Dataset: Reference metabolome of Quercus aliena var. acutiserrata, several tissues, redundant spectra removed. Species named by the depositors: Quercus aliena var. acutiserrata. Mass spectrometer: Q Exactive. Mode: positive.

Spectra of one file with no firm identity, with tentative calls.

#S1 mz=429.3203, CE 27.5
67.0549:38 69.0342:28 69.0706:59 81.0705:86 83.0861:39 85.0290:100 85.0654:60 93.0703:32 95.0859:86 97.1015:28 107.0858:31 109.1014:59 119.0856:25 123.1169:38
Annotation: Ion formula probably C24H45O6+.
Annotated peaks: 123.1169: C9H15+; 119.0856: C9H11+; 109.1014: C8H13+; 107.0858: C8H11+; 97.1015: C7H13+; 95.0859: C7H11+; 93.0703: C7H9+; 85.0654: C5H9O+; 85.0290: C4H5O2+; 83.0861: C6H11+; 81.0705: C6H9+; 69.0706: C5H9+; 69.0342: C4H5O+; 67.0549: C5H7+

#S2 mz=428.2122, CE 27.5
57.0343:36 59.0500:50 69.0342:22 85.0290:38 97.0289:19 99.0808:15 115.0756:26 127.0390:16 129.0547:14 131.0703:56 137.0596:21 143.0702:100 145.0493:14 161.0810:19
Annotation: Likely formula C17H30O11 ([M+NH4]+, ion C17H34NO11+).
Chance of each structure for C17H30O11 [M+NH4]+: CCCC(=O)OCC1OC(O)C(O)C(O)C1OC1OC(CC)C(O)C(O)C1O, p=0.15; CCC=CCCOC1OC(COOC2OCC(O)C(O)C2O)C(O)C(O)C1O, p=0.04; something else, p=0.81
Annotated peaks: 161.0810: C7H13O4+; 145.0493: C6H9O4+; 143.0702: C7H11O3+; 137.0596: C8H9O2+; 131.0703: C6H11O3+; 129.0547: C6H9O3+; 127.0390: C6H7O3+; 115.0756: C6H11O2+; 99.0808: C6H11O+; 97.0289: C5H5O2+; 85.0290: C4H5O2+; 69.0342: C4H5O+; 59.0500: C3H7O+; 57.0343: C3H5O+

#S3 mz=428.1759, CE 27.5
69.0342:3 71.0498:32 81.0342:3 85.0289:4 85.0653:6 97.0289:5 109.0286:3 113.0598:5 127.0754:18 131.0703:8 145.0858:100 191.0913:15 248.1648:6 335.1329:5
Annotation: Ion formula probably C16H30NO12+.
Annotated peaks: 335.1329: C14H23O9+ (loss of C2H7NO3); 248.1648: C15H22NO2+ (loss of CH8O10); 191.0913: C8H15O5+; 145.0858: C7H13O3+; 131.0703: C6H11O3+; 127.0754: C7H11O2+; 113.0598: C6H9O2+; 97.0289: C5H5O2+; 85.0653: C5H9O+; 71.0498: C4H7O+

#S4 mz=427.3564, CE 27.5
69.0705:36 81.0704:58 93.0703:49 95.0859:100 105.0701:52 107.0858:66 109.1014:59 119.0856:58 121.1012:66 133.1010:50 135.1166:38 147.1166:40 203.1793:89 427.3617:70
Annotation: Low-mass fragments fit 147.1166 C11H15+, 135.1166 C10H15+, 133.1010 C10H13+, 121.1012 C9H13+, 119.0856 C9H11+, 109.1014 C8H13+, 107.0858 C8H11+, 105.0701 C8H9+, 95.0859 C7H11+, 93.0703 C7H9+, 81.0704 C6H9+. No formula scored well. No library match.

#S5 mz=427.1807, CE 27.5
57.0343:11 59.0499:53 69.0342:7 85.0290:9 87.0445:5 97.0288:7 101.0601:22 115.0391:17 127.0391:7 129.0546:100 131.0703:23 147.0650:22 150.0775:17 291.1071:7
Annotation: Ion formula probably C17H31O12+.
Annotated peaks: 291.1071: C12H19O8+ (loss of C5H12O4); 147.0650: C6H11O4+; 131.0703: C6H11O3+; 129.0546: C6H9O3+; 127.0391: C6H7O3+; 115.0391: C5H7O3+; 101.0601: C5H9O2+; 97.0288: C5H5O2+; 87.0445: C4H7O2+; 85.0290: C4H5O2+; 69.0342: C4H5O+; 59.0499: C3H7O+; 57.0343: C3H5O+

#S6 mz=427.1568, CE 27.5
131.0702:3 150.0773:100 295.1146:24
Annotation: [M+H]+ of C16H22N6O8; best candidate, uncertain: CC(O)C(NC(=O)N(C)c1ncnc2c1ncn2C1OC(CO)C(O)C1O)C(=O)O.
Chance of each structure for C16H22N6O8 [M+H]+: CC(O)C(NC(=O)N(C)c1ncnc2c1ncn2C1OC(CO)C(O)C1O)C(=O)O, p=0.51; something else, p=0.49
Annotated peaks: 295.1146: C11H15N6O4+ (loss of C5H8O4); 150.0773: C6H8N5+

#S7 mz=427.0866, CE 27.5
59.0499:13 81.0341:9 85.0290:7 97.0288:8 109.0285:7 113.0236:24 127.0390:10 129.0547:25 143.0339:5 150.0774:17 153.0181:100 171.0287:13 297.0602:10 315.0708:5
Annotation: Tentatively O=C(OCC1OC(Oc2coccc2=O)C(O)C(O)C1O)c1cc(O)c(O)c(O)c1 or a related isomer (C18H18O12, [M+H]+).
Chance of each structure for C18H18O12 [M+H]+: O=C(OCC1OC(Oc2coccc2=O)C(O)C(O)C1O)c1cc(O)c(O)c(O)c1, p=0.64; something else, p=0.36
Annotated peaks: 315.0708: C13H15O9+ (loss of C5H4O3); 297.0602: C13H13O8+ (loss of C5H6O4); 171.0287: C7H7O5+; 153.0181: C7H5O4+; 143.0339: C6H7O4+; 129.0547: C6H9O3+; 127.0390: C6H7O3+; 113.0236: C5H5O3+; 109.0285: C6H5O2+; 97.0288: C5H5O2+; 85.0290: C4H5O2+; 81.0341: C5H5O+; 59.0499: C3H7O+

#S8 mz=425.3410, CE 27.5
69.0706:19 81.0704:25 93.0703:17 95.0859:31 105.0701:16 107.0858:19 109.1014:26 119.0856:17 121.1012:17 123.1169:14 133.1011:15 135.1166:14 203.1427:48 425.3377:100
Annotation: Tentative formulas, best first: C29H45O2+ (score 0.89, explains 83%). If C29H45O2+: fragment formulas: 203.1427 C14H19O+, 135.1166 C10H15+, 133.1011 C10H13+, 123.1169 C9H15+, 121.1012 C9H13+, 119.0856 C9H11+, 109.1014 C8H13+, 107.0858 C8H11+, 105.0701 C8H9+, 95.0859 C7H11+, 93.0703 C7H9+, 81.0704 C6H9+, 69.0706 C5H9+. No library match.

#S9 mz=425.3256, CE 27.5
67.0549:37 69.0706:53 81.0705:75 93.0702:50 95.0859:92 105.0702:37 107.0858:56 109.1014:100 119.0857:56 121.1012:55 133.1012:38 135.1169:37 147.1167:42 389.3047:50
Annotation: Precursor loses 2 H2O to 389.3047. Tentative formulas, best first: C25H45O5+ (score 0.82, explains 86%). The first would be C25H44O5 as [M+H]+. If C25H45O5+: fragment formulas: 389.3047 C25H41O3+, 147.1167 C11H15+, 135.1169 C10H15+, 133.1012 C10H13+, 121.1012 C9H13+, 119.0857 C9H11+, 109.1014 C8H13+, 107.0858 C8H11+, 105.0702 C8H9+, 95.0859 C7H11+, 93.0702 C7H9+, 81.0705 C6H9+, 69.0706 C5H9+, 67.0549 C5H7+. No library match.

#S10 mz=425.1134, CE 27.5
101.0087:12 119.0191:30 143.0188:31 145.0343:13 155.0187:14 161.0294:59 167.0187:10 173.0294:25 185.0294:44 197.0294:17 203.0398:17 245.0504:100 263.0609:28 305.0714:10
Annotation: Precursor loses C6H10O5 to 263.0609, C6H12O6 to 245.0504, C12H20O10 to 101.0087. No formula scored well. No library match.

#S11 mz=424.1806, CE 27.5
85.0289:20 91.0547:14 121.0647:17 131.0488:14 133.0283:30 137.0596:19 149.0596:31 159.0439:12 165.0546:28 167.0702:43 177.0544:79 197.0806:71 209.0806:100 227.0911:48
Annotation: Likely formula C17H26O11 ([M+NH4]+, ion C17H30NO11+).
Chance of each structure for C17H26O11 [M+NH4]+: COc1cc(C(O)C(O)CO)cc(OC)c1OC1OC(CO)C(O)C(O)C1O, p=0.10; something else, p=0.90
Annotated peaks: 227.0911: C11H15O5+ (loss of C6H15NO6); 209.0806: C11H13O4+; 197.0806: C10H13O4+; 177.0544: C10H9O3+; 167.0702: C9H11O3+; 165.0546: C9H9O3+; 159.0439: C10H7O2+; 149.0596: C9H9O2+; 137.0596: C8H9O2+; 133.0283: C8H5O2+; 131.0488: C9H7O+; 121.0647: C8H9O+; 91.0547: C7H7+; 85.0289: C4H5O2+

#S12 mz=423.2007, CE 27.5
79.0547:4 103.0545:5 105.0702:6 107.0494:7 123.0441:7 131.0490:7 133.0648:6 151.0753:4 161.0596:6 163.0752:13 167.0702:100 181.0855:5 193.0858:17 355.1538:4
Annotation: [M+H]+ of C22H30O8; best candidate, uncertain: 5,5'-Dimethoxysecoisolariciresinol, COc1cc(CC(CO)C(CO)Cc2cc(OC)c(O)c(OC)c2)cc(OC)c1O.
Chance of each structure for C22H30O8 [M+H]+: 5,5'-Dimethoxysecoisolariciresinol, COc1cc(CC(CO)C(CO)Cc2cc(OC)c(O)c(OC)c2)cc(OC)c1O, p=0.55; COc1cc(CC(O)C(O)CC(O)CCc2cc(OC)c(O)c(OC)c2)ccc1O, p=0.04; something else, p=0.41
Annotated peaks: 193.0858: C11H13O3+; 181.0855: C10H13O3+; 167.0702: C9H11O3+; 163.0752: C10H11O2+; 161.0596: C10H9O2+; 133.0648: C9H9O+; 131.0490: C9H7O+; 123.0441: C7H7O2+; 107.0494: C7H7O+; 105.0702: C8H9+; 103.0545: C8H7+

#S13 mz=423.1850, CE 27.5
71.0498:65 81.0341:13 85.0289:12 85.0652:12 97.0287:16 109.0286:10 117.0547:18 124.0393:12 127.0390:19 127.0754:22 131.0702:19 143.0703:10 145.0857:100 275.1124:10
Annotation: Ion formula probably C18H31O11+.
Annotated peaks: 275.1124: C12H19O7+ (loss of C6H12O4); 145.0857: C7H13O3+; 143.0703: C7H11O3+; 131.0702: C6H11O3+; 127.0754: C7H11O2+; 127.0390: C6H7O3+; 117.0547: C5H9O3+; 109.0286: C6H5O2+; 97.0287: C5H5O2+; 85.0652: C5H9O+; 85.0289: C4H5O2+; 81.0341: C5H5O+; 71.0498: C4H7O+

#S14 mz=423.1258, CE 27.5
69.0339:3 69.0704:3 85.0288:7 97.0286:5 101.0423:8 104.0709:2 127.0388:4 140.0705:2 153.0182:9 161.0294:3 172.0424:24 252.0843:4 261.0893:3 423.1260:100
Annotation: Low-mass fragments fit 140.0705 C7H10NO2+, 127.0388 C6H7O3+, 104.0709 C4H10NO2+, 97.0286 C5H5O2+, 85.0288 C4H5O2+, 69.0704 C5H9+, 69.0339 C4H5O+. No formula scored well. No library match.

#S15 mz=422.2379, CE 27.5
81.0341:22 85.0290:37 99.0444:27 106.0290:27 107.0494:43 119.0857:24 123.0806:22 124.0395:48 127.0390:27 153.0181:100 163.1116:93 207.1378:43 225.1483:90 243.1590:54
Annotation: Ion formula probably C19H36NO9+.
Annotated peaks: 243.1590: C13H23O4+ (loss of C6H13NO5); 225.1483: C13H21O3+ (loss of C6H15NO6); 207.1378: C13H19O2+; 163.1116: C11H15O+; 153.0181: C7H5O4+; 127.0390: C6H7O3+; 123.0806: C8H11O+; 119.0857: C9H11+; 107.0494: C7H7O+; 99.0444: C5H7O2+; 85.0290: C4H5O2+; 81.0341: C5H5O+
